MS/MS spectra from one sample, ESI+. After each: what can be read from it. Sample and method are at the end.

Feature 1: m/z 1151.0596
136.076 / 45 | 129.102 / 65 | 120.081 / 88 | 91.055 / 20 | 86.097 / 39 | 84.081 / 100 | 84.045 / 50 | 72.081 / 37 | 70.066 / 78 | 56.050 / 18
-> Low-mass fragments fit 136.076 C8H10NO+, 129.102 C6H13N2O+, 120.081 C8H10N+, 91.055 C7H7+, 86.097 C5H12N+, 84.081 C5H10N+, 84.045 C4H6NO+, 72.081 C4H10N+, 70.066 C4H8N+. Possible markers: 136.076 (tyrosine immonium), 120.081 (phenylalanine immonium), 91.055 (benzyl or tropylium). Formula: undetermined. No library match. It comes off at 497 s.

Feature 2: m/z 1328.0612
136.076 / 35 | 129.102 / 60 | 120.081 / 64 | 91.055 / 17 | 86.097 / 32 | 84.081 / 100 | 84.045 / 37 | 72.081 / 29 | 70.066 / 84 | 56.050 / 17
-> Low-mass fragments fit 136.076 C8H10NO+, 129.102 C6H13N2O+, 120.081 C8H10N+, 91.055 C7H7+, 86.097 C5H12N+, 84.081 C5H10N+, 84.045 C4H6NO+, 72.081 C4H10N+, 70.066 C4H8N+. Possible markers: 136.076 (tyrosine immonium), 120.081 (phenylalanine immonium), 91.055 (benzyl or tropylium). Formula: undetermined. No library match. It comes off at 501 s.

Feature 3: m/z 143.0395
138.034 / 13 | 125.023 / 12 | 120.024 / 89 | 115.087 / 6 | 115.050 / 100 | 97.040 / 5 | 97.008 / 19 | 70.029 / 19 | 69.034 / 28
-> Low-mass fragments fit 70.029 C3H4NO+, 69.034 C4H5O+. Formula: undetermined. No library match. It comes off at 518 s.

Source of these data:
Sample origin: Homo sapiens
Study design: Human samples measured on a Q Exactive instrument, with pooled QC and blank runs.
Method: Q Exactive
Title: data grenoble-08-06-2020-blabla
Tags: chu
Repository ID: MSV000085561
